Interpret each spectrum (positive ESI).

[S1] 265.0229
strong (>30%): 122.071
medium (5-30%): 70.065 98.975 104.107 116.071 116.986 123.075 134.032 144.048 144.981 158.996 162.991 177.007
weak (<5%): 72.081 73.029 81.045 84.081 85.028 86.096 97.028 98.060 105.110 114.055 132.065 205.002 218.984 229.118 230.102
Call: By mass alone: 116.071 C5H10NO2+, 70.065 C4H8N+. No confident formula. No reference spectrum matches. Retention 0.3 min.

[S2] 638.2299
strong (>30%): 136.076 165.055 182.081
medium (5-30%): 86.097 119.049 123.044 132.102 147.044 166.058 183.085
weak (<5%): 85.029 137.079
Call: Ion formula probably C26H40NO17+. Likely class: Carboxylic acids and derivatives. (p = 0.65). Retention 0.4 min.
Fragment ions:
86.097 C5H12N+
119.049 C8H7O+
123.044 C7H7O2+
132.102 C6H14NO2+
136.076 C8H10NO+
147.044 C9H7O2+
165.055 C9H9O3+
182.081 C9H12NO3+

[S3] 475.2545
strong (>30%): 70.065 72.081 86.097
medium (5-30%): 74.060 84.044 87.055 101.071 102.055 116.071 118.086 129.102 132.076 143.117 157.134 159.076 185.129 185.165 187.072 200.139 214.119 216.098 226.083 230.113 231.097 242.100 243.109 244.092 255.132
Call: By mass alone: 159.076 C6H11N2O3+, 118.086 C5H12NO2+, 116.071 C5H10NO2+, 102.055 C4H8NO2+, 101.071 C4H9N2O+, 87.055 C3H7N2O+, 86.097 C5H12N+, 84.044 C4H6NO+, 74.060 C3H8NO+, 72.081 C4H10N+, 70.065 C4H8N+. No confident formula. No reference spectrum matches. Retention 0.6 min.

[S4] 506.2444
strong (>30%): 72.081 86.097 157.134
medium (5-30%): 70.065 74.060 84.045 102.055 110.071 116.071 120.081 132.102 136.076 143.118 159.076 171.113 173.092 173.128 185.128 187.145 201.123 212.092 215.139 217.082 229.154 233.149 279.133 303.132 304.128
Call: By mass alone: 116.071 C5H10NO2+, 102.055 C4H8NO2+, 86.097 C5H12N+, 84.045 C4H6NO+, 74.060 C3H8NO+, 72.081 C4H10N+, 70.065 C4H8N+. No confident formula. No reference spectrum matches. Retention 0.6 min.

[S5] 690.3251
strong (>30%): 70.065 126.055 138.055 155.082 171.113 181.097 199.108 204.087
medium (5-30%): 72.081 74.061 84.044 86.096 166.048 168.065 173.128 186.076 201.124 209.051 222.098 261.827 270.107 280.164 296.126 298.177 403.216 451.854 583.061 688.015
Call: By mass alone: 86.096 C5H12N+, 84.044 C4H6NO+, 74.061 C3H8NO+, 72.081 C4H10N+, 70.065 C4H8N+. No confident formula. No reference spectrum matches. Retention 0.8 min.

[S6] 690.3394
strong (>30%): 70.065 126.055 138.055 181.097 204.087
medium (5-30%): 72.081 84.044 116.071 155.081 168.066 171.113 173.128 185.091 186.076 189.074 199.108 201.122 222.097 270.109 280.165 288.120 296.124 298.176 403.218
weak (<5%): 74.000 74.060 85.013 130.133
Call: By mass alone: 116.071 C5H10NO2+, 84.044 C4H6NO+, 72.081 C4H10N+, 70.065 C4H8N+. No confident formula. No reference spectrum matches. Retention 0.8 min.

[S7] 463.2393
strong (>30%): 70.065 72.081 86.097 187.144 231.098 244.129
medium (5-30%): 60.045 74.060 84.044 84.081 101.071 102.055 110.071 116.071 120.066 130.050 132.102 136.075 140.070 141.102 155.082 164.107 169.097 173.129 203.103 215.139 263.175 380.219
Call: By mass alone: 130.050 C5H8NO3+, 116.071 C5H10NO2+, 102.055 C4H8NO2+, 101.071 C4H9N2O+, 86.097 C5H12N+, 84.081 C5H10N+, 84.044 C4H6NO+, 74.060 C3H8NO+, 72.081 C4H10N+, 70.065 C4H8N+, 60.045 C2H6NO+. No confident formula. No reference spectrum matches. Retention 0.9 min.

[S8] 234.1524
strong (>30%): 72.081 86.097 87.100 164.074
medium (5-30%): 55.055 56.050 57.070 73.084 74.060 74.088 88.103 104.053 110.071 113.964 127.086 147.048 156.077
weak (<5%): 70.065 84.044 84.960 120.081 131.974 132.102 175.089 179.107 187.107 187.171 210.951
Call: Likely formula C10H20N2O4 ([M+H]+, ion C10H21N2O4+). The selected precursor is its M+1 isotope peak. (p = 0.73). Retention 0.9 min.

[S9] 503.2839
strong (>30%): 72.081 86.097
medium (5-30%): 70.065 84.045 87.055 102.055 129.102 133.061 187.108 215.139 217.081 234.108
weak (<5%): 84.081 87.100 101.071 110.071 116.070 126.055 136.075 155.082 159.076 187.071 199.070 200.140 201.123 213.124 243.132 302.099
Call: Ion formula probably C21H39N6O8+. (p = 0.89). Retention 1.1 min.
Fragment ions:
70.065 C4H8N+
72.081 C4H10N+
84.045 C4H6NO+
86.097 C5H12N+
87.055 C3H7N2O+
102.055 C4H8NO2+
110.071 C5H8N3+
116.070 C5H10NO2+
129.102 C6H13N2O+
133.061 C4H9N2O3+
187.071 C7H11N2O4+
187.108 C8H15N2O3+
213.124 C10H17N2O3+
215.139 C10H19N2O3+
234.108 C8H16N3O5+

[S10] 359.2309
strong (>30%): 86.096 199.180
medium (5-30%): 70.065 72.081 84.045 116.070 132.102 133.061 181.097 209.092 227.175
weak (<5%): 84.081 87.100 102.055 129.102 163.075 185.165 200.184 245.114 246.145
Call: Tentatively Ile-Leu-Asn, CCC(C)C(N)C(=O)NC(CC(C)C)C(=O)NC(CC(N)=O)C(=O)O or a related isomer (C16H30N4O5, [M+H]+). Likely class: Polypeptides. (p = 0.51). Retention 1.1 min.
Fragment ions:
70.065 C4H8N+
72.081 C4H10N+
84.045 C4H6NO+
86.096 C5H12N+
116.070 C5H10NO2+
129.102 C6H13N2O+
132.102 C6H14NO2+
133.061 C4H9N2O3+
181.097 C9H13N2O2+
199.180 C11H23N2O+
227.175 C12H23N2O2+
Possible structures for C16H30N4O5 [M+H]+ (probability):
Ile-Leu-Asn, CCC(C)C(N)C(=O)NC(CC(C)C)C(=O)NC(CC(N)=O)C(=O)O (11%)
Leu-Leu-Asn, CC(C)CC(N)C(=O)NC(CC(C)C)C(=O)NC(CC(N)=O)C(=O)O (6%)
Leu-Ile-Asn, CCC(C)C(NC(=O)C(N)CC(C)C)C(=O)NC(CC(N)=O)C(=O)O (5%)
Ile-Ile-Asn, CCC(C)C(N)C(=O)NC(C(=O)NC(CC(N)=O)C(=O)O)C(C)CC (5%)
not listed (73%)

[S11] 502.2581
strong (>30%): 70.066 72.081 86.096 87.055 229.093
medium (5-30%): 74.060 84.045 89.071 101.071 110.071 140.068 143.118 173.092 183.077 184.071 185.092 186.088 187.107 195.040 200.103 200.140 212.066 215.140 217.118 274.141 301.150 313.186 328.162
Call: By mass alone: 101.071 C4H9N2O+, 89.071 C3H9N2O+, 87.055 C3H7N2O+, 86.096 C5H12N+, 84.045 C4H6NO+, 74.060 C3H8NO+, 72.081 C4H10N+, 70.066 C4H8N+. No confident formula. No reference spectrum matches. Retention 1.2 min.

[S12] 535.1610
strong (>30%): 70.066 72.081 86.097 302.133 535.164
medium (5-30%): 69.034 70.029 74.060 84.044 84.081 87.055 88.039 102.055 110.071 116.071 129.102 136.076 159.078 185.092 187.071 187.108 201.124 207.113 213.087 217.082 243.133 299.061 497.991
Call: By mass alone: 116.071 C5H10NO2+, 102.055 C4H8NO2+, 88.039 C3H6NO2+, 87.055 C3H7N2O+, 86.097 C5H12N+, 84.081 C5H10N+, 84.044 C4H6NO+, 74.060 C3H8NO+, 72.081 C4H10N+, 70.066 C4H8N+, 70.029 C3H4NO+. No confident formula. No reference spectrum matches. Retention 1.4 min.

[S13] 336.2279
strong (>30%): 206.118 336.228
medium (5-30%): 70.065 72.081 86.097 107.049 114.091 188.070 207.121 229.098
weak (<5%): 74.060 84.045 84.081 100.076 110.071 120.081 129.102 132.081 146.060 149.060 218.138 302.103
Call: Likely formula C18H29N3O3 ([M+H]+, ion C18H30N3O3+). (p = 0.75). Retention 1.4 min.
Fragment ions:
70.065 C4H8N+
72.081 C4H10N+
86.097 C5H12N+
107.049 C7H7O+
114.091 C6H12NO+
206.118 C12H16NO2+
336.228 precursor
Possible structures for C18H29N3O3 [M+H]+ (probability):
CC(=O)NCCCCNCCCNC(=O)CCc1ccc(O)cc1 (in silico) (15%)
CC(=O)NCCCNCCCCNC(=O)CCc1ccc(O)cc1 (in silico) (3%)
not listed (82%)

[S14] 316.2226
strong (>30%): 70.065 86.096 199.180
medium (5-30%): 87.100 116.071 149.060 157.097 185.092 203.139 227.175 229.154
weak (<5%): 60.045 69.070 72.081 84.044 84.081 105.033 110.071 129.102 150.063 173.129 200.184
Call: Likely formula C15H29N3O4 ([M+H]+, ion C15H30N3O4+). A better scan would help confirm this. (p = 0.90). Retention 1.4 min.
Fragment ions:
70.065 C4H8N+
86.096 C5H12N+
116.071 C5H10NO2+
149.060 C9H9O2+
157.097 C7H13N2O2+
185.092 C8H13N2O3+
199.180 C11H23N2O+
203.139 C9H19N2O3+
227.175 C12H23N2O2+ (loss of C3H7NO2)
229.154 C11H21N2O3+ (loss of C4H9NO)

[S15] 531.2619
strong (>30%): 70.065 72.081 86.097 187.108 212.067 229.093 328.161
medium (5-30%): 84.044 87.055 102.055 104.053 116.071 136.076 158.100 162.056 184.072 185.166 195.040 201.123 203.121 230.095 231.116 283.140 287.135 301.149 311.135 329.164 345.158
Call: By mass alone: 116.071 C5H10NO2+, 102.055 C4H8NO2+, 87.055 C3H7N2O+, 86.097 C5H12N+, 84.044 C4H6NO+, 72.081 C4H10N+, 70.065 C4H8N+. No confident formula. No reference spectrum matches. Retention 1.5 min.

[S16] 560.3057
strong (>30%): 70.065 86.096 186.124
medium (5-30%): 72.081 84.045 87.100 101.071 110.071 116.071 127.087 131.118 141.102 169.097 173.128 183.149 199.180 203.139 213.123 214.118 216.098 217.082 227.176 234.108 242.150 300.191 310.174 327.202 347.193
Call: Ion formula probably C23H42N7O9+. A better scan would help confirm this. (p = 0.55). Retention 1.6 min.
Fragment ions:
70.065 C4H8N+
72.081 C4H10N+
84.045 C4H6NO+
86.096 C5H12N+
101.071 C4H9N2O+
110.071 C5H8N3+
116.071 C5H10NO2+
127.087 C6H11N2O+
131.118 C6H15N2O+
141.102 C7H13N2O+
169.097 C8H13N2O2+
173.128 C8H17N2O2+
183.149 C10H19N2O+
186.124 C8H16N3O2+
199.180 C11H23N2O+
203.139 C9H19N2O3+
213.123 C10H17N2O3+
214.118 C9H16N3O3+
227.176 C12H23N2O2+
242.150 C11H20N3O3+
300.191 C14H26N3O4+
347.193 C14H27N4O6+

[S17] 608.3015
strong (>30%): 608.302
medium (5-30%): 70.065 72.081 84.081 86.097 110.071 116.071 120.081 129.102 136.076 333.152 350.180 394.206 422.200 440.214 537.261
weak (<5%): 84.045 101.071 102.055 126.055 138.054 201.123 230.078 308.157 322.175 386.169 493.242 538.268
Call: Likely formula C25H43N7O9 ([M+Na]+, ion C25H43N7NaO9+). Likely class: Polypeptides. Another ion of the same compound would help confirm this. (p = 0.80). Retention 1.6 min.
Fragment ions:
70.065 C4H8N+
72.081 C4H10N+
84.045 C4H6NO+
84.081 C5H10N+
86.097 C5H12N+
101.071 C4H9N2O+
102.055 C4H8NO2+
110.071 C5H8N3+
116.071 C5H10NO2+
126.055 C6H8NO2+
129.102 C6H13N2O+
136.076 C8H10NO+
138.054 C7H8NO2+
201.123 C9H17N2O3+
537.261 C22H38N6NaO8+ (loss of C3H5NO)
608.302 precursor

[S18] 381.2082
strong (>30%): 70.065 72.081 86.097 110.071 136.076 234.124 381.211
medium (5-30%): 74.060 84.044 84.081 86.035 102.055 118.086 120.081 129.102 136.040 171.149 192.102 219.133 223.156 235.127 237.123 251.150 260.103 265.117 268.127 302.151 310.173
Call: Likely formula C16H30N4O5 ([M+Na]+, ion C16H30N4NaO5+). Another ion of the same compound would help confirm this. (p = 0.80). Retention 1.7 min.
Fragment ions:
70.065 C4H8N+
72.081 C4H10N+
74.060 C3H8NO+
84.044 C4H6NO+
84.081 C5H10N+
86.097 C5H12N+
102.055 C4H8NO2+
110.071 C5H8N3+
118.086 C5H12NO2+
129.102 C6H13N2O+
136.040 C7H6NO2+
136.076 C8H10NO+
171.149 C9H19N2O+
192.102 C11H14NO2+
219.133 C9H19N2O4+
237.123 C12H17N2O3+
268.127 C10H19N3NaO4+
310.173 C13H25N3NaO4+ (loss of C3H5NO)
381.211 precursor

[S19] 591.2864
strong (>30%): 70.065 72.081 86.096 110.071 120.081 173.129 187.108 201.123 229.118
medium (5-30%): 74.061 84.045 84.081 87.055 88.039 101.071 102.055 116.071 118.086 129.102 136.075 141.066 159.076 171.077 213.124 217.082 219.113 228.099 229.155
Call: By mass alone: 118.086 C5H12NO2+, 116.071 C5H10NO2+, 102.055 C4H8NO2+, 101.071 C4H9N2O+, 88.039 C3H6NO2+, 87.055 C3H7N2O+, 86.096 C5H12N+, 84.081 C5H10N+, 84.045 C4H6NO+, 74.061 C3H8NO+, 72.081 C4H10N+, 70.065 C4H8N+. No confident formula. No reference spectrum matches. Retention 1.7 min.

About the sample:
Sample origin: Mus musculus
Mass spectrometer: Q Exactive
Material: feces
Method: C18 UHPLC, Q Exactive, positive mode
Strain: C57BL/6N
Dataset: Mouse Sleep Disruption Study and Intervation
